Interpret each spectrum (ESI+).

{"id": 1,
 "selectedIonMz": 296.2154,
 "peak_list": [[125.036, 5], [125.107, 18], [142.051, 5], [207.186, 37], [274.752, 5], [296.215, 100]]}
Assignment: Candidate ion formulas, none certain: C16H30N3S+ (61% of fragment height). Under C16H30N3S+: main product ions: 207.186 C13H23N2+, 125.107 C7H13N2+. RT 2.3 min. Collision energy 21.

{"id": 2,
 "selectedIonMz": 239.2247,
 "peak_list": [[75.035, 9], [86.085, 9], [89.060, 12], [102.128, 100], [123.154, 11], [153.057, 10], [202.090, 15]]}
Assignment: Unknown. RT 2.3 min. Collision energy 21.

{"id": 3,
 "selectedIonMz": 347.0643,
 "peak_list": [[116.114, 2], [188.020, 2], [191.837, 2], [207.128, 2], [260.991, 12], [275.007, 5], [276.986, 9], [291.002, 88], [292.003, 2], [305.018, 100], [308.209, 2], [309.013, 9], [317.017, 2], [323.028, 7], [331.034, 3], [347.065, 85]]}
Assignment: Candidate ion formulas, none certain: C10H19O11S+ (70% of fragment height); C12H16N2O8P+ (66% of fragment height). Precursor loses C3H6 to 305.018, C4H8 to 291.002. RT 2.2 min. Collision energy 21.

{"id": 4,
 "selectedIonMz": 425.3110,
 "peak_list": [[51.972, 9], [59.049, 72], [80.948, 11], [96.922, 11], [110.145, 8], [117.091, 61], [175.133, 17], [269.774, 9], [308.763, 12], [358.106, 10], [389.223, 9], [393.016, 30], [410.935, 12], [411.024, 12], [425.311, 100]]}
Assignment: Likely PPG (7), CC(O)COC(C)COC(C)COC(C)COC(C)COC(C)COC(C)CO (C21H44O8, [M+H]+). RT 2.3 min. Collision energy 21.
Chance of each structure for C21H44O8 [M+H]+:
  PPG (7), CC(O)COC(C)COC(C)COC(C)COC(C)COC(C)COC(C)CO 77%
  CC(O)COCC(C)OCC(C)OCC(C)OCC(C)OCC(C)OCC(C)O 5%
  none of these 18%

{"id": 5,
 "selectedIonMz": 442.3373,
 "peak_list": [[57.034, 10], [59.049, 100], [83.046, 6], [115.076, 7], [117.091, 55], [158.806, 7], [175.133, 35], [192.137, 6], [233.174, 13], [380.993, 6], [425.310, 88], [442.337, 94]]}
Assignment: Likely PPG (7), CC(O)COC(C)COC(C)COC(C)COC(C)COC(C)COC(C)CO (C21H44O8, [M+NH4]+). RT 2.2 min. Collision energy 21.
Chance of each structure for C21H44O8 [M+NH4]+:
  PPG (7), CC(O)COC(C)COC(C)COC(C)COC(C)COC(C)COC(C)CO 84%
  CC(O)COCC(C)OCC(C)OCC(C)OCC(C)OCC(C)OCC(C)O 3%
  none of these 13%

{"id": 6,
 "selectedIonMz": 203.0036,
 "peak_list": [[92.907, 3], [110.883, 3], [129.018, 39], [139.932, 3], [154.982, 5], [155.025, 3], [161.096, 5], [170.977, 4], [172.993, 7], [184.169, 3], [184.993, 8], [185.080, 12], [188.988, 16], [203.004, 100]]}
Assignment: Precursor loses H2O to 184.993, CH2O to 172.993, CH4O to 170.977. RT 2.3 min. Collision energy 21.

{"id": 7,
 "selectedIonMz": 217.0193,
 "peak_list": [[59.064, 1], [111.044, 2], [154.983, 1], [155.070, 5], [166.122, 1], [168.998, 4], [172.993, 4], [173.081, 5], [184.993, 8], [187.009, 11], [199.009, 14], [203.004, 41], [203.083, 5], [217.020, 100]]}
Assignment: Candidate ion formulas, none certain: C8H10ClN2OS+ (57% of fragment height); C7H10N2O2PS+ (72% of fragment height). Precursor loses H2O to 199.009, CH2O to 187.009, CH4O to 184.993. RT 2.2 min. Collision energy 21.

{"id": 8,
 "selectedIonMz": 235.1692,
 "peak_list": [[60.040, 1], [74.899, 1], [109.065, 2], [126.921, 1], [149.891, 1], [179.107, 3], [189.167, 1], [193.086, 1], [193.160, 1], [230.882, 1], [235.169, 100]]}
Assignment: C15H23O2+; most likely C15H22O2 as [M+H]+. No structure assigned. RT 2.2 min. Collision energy 21.

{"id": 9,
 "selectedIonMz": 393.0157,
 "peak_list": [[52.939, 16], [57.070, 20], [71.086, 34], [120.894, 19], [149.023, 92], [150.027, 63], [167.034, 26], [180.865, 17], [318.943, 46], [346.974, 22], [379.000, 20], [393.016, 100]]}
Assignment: Precursor loses C2H6O to 346.974. RT 2.3 min. Collision energy 21.

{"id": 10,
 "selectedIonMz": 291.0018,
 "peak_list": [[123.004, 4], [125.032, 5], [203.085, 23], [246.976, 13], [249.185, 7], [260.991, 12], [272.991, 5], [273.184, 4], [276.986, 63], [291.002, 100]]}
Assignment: Likely inorganic or metal-containing ion. RT 2.2 min. Collision energy 21.

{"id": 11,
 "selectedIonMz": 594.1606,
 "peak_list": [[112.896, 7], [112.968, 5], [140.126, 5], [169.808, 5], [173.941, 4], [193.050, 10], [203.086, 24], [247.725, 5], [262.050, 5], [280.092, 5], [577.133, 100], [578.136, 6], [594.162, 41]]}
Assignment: Fragments: 577.133 C30H25O12+, 203.086 C16H11+, 193.050 C10H9O4+. Best ion formula, uncertain: C30H28NO12+. RT 2.2 min. Collision energy 21.

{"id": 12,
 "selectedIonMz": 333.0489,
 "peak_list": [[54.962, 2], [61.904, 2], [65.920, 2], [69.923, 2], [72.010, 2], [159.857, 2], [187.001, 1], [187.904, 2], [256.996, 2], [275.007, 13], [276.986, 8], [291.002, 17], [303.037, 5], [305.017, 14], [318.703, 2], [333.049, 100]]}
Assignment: Likely metal adduct ion. RT 2.2 min. Collision energy 21.

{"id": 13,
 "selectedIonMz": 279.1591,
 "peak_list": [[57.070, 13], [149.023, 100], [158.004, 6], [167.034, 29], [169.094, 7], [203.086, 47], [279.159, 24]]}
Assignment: Tentatively MEHP, CCCCC(CC)COC(=O)c1ccccc1C(=O)O (C16H22O4, [M+H]+). RT 2.2 min. Collision energy 21.
Chance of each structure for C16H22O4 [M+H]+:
  MEHP, CCCCC(CC)COC(=O)c1ccccc1C(=O)O 64%
  Octyl hydrogen phthalate, CCCCCCCCOC(=O)c1ccccc1C(=O)O 4%
  none of these 32%

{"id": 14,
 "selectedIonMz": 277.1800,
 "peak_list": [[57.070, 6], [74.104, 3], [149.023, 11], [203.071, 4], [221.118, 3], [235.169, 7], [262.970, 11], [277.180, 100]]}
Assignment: Best ion formula, uncertain: C17H25O3+. This scan alone may not settle the call. The spectrum may be mixed. RT 2.2 min. Collision energy 21.
Chance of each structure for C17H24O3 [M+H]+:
  3,5-Di-tert-butyl-4-hydroxycinnamic acid, (E)-, CC(C)(C)c1cc(C=CC(=O)O)cc(C(C)(C)C)c1O 8%
  (3,6-ditert-butyl-2-formylphenyl) acetate, CC(=O)Oc1c(C(C)(C)C)ccc(C(C)(C)C)c1C=O 3%
  none of these 89%

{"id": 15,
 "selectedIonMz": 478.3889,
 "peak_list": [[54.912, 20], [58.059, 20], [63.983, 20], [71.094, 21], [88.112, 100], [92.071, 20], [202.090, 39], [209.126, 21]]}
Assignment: Fragment formulas: 92.071 C3H10NO2+, 88.112 C5H14N+. Best ion formula, uncertain: C29H52NO4+. Some main peaks are unassigned, so the spectrum may be mixed. RT 2.2 min. Collision energy 21.

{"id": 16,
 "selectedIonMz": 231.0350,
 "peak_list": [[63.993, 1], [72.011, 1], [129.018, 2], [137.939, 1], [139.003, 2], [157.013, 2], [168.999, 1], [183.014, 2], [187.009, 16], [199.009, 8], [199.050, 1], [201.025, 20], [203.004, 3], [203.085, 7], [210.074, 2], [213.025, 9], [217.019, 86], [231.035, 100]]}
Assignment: Likely metal adduct ion. RT 2.2 min. Collision energy 21.

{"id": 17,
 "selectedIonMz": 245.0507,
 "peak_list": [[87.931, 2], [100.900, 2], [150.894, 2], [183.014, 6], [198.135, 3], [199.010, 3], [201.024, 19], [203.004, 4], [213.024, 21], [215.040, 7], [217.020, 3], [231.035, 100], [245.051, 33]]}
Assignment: Candidate ion formulas, none certain: C10H14ClN2OS+ (71% of fragment height); C9H14N2O2PS+ (78% of fragment height). Top candidate: [M+H]+ of C10H13ClN2OS. Precursor loses CH4O to 213.024. RT 2.2 min. Collision energy 21.

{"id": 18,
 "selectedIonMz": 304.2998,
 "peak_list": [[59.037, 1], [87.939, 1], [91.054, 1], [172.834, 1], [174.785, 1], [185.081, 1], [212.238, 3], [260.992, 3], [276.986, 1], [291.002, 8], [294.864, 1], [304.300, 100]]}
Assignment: Fragment formulas: 212.238 C14H30N+, 91.054 C7H7+. Best ion formula, uncertain: C21H38N+. RT 2.2 min. Collision energy 21.

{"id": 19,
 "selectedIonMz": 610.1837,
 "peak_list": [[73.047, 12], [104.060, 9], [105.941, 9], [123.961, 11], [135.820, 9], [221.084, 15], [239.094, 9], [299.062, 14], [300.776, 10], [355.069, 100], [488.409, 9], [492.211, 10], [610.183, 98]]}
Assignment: Likely siloxane background ion. This scan alone may not settle the call. RT 2.2 min. Collision energy 21.

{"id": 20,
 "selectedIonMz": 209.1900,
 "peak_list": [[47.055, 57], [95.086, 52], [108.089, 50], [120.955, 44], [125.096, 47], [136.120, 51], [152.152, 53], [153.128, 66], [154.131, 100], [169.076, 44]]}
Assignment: Ion formula C14H25O+; adduct and structure open. This scan alone may not settle the call. Some main peaks are unassigned, so the spectrum may be mixed. RT 2.2 min. Collision energy 21.

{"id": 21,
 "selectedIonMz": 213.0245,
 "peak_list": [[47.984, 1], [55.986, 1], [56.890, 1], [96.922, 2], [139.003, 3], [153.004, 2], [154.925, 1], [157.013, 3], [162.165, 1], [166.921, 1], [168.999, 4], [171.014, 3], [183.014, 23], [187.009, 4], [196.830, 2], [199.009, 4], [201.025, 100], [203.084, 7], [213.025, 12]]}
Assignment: Candidate ion formulas, none certain: C6H13O4S2+ (63% of fragment height). Precursor loses CH2O to 183.014. RT 2.2 min. Collision energy 21.

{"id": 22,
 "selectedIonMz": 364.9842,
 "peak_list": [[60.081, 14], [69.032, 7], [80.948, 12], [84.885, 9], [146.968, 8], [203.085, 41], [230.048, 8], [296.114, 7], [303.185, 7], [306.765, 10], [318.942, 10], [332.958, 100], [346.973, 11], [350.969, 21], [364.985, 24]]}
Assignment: Likely inorganic or metal-containing ion. RT 2.2 min. Collision energy 21.

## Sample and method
Organism or sample type: Homo sapiens; human cytomegalovirus
Mass spectrometer: Thermo Orbitrap Exploris 240
Preparation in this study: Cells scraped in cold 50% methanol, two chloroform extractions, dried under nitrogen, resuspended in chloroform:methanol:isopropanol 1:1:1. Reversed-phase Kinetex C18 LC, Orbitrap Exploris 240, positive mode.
Method: positive mode, reversed phase C18
Strain: primary human foreskin fibroblasts (HFF)
Time: 72 hours post infection
Treatment: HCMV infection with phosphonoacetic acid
Dose: 100 ug/mL
Material: cultured primary fibroblast cells
Title: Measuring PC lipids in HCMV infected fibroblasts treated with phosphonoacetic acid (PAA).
